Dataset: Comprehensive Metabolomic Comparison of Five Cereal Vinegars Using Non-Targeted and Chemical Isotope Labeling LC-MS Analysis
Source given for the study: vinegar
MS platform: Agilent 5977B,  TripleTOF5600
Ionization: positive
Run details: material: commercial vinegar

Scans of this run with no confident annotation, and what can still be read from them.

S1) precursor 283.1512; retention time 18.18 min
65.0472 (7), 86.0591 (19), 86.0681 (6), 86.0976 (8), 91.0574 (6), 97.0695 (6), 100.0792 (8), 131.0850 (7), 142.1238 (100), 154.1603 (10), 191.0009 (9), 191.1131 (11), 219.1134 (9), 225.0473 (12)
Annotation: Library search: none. Formula: undetermined. Fragments with one fitting formula: 86.0976 C5H12N+.

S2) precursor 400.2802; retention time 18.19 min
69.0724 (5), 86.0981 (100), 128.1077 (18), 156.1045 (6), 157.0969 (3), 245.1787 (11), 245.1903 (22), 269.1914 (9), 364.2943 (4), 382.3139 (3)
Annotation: Ion formula C20H38N3O5+; adduct and structure open. A better scan would help confirm this. Much of the strong signal is not assigned to this ion.

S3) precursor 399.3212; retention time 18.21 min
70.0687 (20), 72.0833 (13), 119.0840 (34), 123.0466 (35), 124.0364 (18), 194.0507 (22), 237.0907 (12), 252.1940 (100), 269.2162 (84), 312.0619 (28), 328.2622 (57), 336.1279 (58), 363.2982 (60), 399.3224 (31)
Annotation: Ion formula probably C22H43N2O4+. A better scan would help confirm this.

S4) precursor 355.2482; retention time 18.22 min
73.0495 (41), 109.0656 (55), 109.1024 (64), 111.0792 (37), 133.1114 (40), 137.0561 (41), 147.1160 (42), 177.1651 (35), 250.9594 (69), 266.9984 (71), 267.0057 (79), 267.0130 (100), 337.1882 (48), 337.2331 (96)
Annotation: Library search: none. Formula: undetermined. Fragments with one fitting formula: 109.1024 C8H13+, 109.0656 C7H9O+.

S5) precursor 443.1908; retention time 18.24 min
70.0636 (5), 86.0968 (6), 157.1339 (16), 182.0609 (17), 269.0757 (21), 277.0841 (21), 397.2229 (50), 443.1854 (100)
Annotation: Ion formula C20H33KN2NaO5+; adduct and structure open. This ion alone may not settle the call.
Fragment ions: 277.0841 = C13H18KO4+ | 269.0757 = C9H19KNaO5+ | 182.0609 = C12H8NO+ | 157.1339 = C8H17N2O+ | 86.0968 = C5H12N+

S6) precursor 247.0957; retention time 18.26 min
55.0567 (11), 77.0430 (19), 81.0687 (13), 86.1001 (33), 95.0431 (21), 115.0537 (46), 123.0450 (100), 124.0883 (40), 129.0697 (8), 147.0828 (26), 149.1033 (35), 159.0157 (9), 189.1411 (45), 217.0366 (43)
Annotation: Ion formula probably C14H15O4+.

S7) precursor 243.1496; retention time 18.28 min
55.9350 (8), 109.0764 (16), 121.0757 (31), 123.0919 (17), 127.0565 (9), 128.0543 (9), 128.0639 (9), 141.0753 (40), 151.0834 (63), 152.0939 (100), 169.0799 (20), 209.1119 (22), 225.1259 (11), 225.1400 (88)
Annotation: Ion formula probably C15H19N2O+.
Ranked candidates for C15H18N2O [M+H]+: 1-(3-ethyl-6-methylpyridazin-4-yl)-2-phenylethanol, CCc1nnc(C)cc1C(O)Cc1ccccc1 0.14 | CCc1nc(C)cc(N)c1OCc1ccccc1 0.07 | not listed 0.79
Fragment ions: 225.1400 = C15H17N2+ (loss of H2O) | 152.0939 = C8H12N2O+• | 123.0919 = C7H11N2+ | 121.0757 = C7H9N2+ | 109.0764 = C6H9N2+

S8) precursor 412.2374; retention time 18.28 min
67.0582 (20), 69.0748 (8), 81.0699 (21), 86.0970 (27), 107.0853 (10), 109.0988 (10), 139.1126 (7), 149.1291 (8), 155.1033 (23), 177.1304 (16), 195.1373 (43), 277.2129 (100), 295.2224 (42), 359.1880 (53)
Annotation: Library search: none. Formula: undetermined. Fragments with one fitting formula: 139.1126 C9H15O+, 107.0853 C8H11+, 86.0970 C5H12N+, 81.0699 C6H9+. Commonly read as 86.0970 (leucine or isoleucine immonium), though other structures fit.

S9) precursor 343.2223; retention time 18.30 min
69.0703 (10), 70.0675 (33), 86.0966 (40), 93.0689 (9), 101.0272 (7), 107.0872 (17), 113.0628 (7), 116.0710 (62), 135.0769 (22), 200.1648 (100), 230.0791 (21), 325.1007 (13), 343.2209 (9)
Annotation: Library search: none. Ranked ion formulas (unconfirmed): C17H31N2O5+ (score 0.24, explains 56%). Fragments with one fitting formula: 116.0710 C5H10NO2+, 86.0966 C5H12N+, 69.0703 C5H9+. Commonly read as 86.0966 (leucine or isoleucine immonium), though other structures fit.

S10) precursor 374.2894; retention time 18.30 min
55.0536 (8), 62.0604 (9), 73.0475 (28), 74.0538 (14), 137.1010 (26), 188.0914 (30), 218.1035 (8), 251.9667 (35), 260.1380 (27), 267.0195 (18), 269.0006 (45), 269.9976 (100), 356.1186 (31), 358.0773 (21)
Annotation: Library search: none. Formula: undetermined. Fragments with one fitting formula: 62.0604 C2H8NO+, 55.0536 C4H7+.

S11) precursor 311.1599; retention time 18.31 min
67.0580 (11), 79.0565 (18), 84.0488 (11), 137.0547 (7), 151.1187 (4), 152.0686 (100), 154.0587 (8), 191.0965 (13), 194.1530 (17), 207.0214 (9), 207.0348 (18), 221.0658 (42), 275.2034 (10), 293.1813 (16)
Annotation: Ion formula probably C15H23N2O5+. This ion alone may not settle the call.

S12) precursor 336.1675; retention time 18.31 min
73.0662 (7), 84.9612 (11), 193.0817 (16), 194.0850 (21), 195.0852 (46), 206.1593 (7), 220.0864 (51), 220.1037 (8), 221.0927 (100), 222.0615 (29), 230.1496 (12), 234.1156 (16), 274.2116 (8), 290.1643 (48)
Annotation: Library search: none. Formula: undetermined. Mass differences fit CH2O2 to 290.1643.

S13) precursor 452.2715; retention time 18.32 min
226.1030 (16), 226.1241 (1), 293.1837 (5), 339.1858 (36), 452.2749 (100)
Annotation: Ion formula C21H39N3NaO6+; adduct and structure open. This ion alone may not settle the call.

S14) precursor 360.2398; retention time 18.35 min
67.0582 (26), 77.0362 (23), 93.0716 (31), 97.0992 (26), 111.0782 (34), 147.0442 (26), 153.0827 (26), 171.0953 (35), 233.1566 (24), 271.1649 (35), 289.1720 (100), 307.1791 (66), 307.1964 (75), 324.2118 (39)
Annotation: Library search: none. Formula: undetermined.

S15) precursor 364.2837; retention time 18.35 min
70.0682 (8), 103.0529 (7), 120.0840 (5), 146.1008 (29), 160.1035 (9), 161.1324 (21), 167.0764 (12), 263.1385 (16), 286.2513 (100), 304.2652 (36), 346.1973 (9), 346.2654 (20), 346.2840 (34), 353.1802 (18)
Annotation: Ion formula probably C22H38NO3+.
Ranked candidates: CNC1C(O)CC2C3CCC4CC(OC(C)=O)CCC4(C)C3CCC21C as [M+H]+ 0.30 | 11beta-acetoxykaur-16-en-18-ol, C=C1CC23CCC4C(C)(CO)CCCC4(C)C2C(OC(C)=O)CC1C3 as [M+NH4]+ 0.04 | CNC1CCC2C3CCC4CC(O)CCC4(C)C3CC(OC(C)=O)C12C as [M+H]+ 0.03 | not listed 0.63
Fragment ions: 304.2652 = C20H34NO+ (loss of C2H4O2) | 161.1324 = C12H17+

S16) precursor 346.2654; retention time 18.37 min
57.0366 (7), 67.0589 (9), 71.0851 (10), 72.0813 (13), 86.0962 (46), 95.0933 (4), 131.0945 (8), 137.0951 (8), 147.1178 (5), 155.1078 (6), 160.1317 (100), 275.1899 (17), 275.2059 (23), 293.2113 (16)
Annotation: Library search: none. Formula: undetermined. Fragments with one fitting formula: 86.0962 C5H12N+, 72.0813 C4H10N+, 71.0851 C5H11+. Commonly read as 86.0962 (leucine or isoleucine immonium), though other structures fit.

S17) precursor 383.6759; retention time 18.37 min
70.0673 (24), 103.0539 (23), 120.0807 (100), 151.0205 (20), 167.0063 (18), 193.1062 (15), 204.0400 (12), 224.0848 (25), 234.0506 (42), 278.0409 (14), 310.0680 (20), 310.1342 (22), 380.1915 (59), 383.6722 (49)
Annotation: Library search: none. Formula: undetermined. Fragments with one fitting formula: 120.0807 C8H10N+, 103.0539 C8H7+. Commonly read as 120.0807 (phenylalanine immonium), though other structures fit.

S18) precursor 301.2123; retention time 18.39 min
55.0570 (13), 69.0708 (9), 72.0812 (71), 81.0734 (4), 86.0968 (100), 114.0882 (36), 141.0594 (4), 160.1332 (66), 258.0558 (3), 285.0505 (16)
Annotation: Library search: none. Ranked ion formulas (unconfirmed): C15H29N2O4+ (score 0.63, explains 60%). Top candidate: [M+H]+ of C15H28N2O4. Under C15H29N2O4+: main product ions: 160.1332 C8H18NO2+, 86.0968 C5H12N+, 72.0812 C4H10N+, 69.0708 C5H9+.

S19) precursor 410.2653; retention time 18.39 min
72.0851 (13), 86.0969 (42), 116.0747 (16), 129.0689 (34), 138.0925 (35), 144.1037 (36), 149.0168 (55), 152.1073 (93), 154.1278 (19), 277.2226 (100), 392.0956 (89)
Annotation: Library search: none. Formula: undetermined. Fragments with one fitting formula: 138.0925 C8H12NO+, 86.0969 C5H12N+. Commonly read as 86.0969 (leucine or isoleucine immonium), though other structures fit.

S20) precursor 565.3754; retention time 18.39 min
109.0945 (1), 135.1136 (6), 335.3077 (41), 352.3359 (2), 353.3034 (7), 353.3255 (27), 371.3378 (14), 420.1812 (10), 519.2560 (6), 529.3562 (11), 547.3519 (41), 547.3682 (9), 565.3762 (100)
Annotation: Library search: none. Formula: undetermined. Mass differences fit H2O to 547.3682, 2 H2O to 529.3562.

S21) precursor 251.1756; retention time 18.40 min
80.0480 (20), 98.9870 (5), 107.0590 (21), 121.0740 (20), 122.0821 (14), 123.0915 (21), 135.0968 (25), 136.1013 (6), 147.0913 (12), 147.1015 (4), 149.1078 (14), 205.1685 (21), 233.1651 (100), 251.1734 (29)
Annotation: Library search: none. Ranked ion formulas (unconfirmed): C14H23N2O2+ (score 0.78, explains 36%). Top candidate: [M+H]+ of C14H22N2O2. Under C14H23N2O2+: fragment formulas: 233.1651 C14H21N2O+, 149.1078 C9H13N2+, 147.0913 C9H11N2+, 123.0915 C7H11N2+. Mass differences fit H2O to 233.1651.

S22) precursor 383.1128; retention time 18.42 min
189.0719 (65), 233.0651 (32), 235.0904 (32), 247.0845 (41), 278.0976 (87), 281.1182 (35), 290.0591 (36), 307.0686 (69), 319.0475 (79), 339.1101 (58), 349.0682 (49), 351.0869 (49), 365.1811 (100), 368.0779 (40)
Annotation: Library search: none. Formula: undetermined. Mass differences fit CH4O to 351.0869.

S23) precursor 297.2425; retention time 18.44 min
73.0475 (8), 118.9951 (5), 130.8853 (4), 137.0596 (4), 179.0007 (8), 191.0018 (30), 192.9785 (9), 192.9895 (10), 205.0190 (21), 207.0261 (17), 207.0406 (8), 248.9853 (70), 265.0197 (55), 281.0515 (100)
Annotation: Likely siloxane background ion.

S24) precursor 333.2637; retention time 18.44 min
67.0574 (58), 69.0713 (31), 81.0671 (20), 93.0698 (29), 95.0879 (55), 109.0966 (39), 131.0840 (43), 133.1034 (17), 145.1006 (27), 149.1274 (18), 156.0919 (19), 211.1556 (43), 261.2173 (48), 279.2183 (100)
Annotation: Ion formula probably C18H37O5+.

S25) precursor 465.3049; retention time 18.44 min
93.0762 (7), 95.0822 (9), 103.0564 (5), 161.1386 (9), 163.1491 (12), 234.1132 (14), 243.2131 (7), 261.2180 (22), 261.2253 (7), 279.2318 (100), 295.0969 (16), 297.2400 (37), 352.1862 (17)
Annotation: Ion formula probably C23H45O9+. This ion alone may not settle the call.

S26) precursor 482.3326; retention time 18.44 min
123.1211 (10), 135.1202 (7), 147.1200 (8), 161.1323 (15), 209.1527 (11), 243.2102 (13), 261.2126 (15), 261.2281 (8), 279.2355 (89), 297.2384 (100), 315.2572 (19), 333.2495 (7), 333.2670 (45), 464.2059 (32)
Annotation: Ion formula C23H48NO9+; adduct and structure open. A better scan would help confirm this.

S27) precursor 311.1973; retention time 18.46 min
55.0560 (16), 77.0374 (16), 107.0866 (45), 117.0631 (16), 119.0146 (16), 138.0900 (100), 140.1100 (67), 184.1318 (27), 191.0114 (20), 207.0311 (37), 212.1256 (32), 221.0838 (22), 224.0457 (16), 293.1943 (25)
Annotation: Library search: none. Formula: undetermined. Fragments with one fitting formula: 107.0866 C8H11+.

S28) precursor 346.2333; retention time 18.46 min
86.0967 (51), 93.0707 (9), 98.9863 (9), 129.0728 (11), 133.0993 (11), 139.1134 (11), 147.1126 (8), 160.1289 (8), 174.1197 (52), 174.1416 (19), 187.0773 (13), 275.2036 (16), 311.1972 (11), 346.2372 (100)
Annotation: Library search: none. Formula: undetermined. Mass differences fit H2O + NH3 to 311.1972. Fragments with one fitting formula: 147.1126 C6H15N2O2+, 93.0707 C7H9+, 86.0967 C5H12N+. Commonly read as 86.0967 (leucine or isoleucine immonium), though other structures fit.

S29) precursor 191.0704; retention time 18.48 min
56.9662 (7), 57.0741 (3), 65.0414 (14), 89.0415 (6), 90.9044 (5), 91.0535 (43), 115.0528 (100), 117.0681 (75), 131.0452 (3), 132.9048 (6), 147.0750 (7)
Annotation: Ion formula probably C11H11O3+. This spectrum alone may not be enough to confirm it.
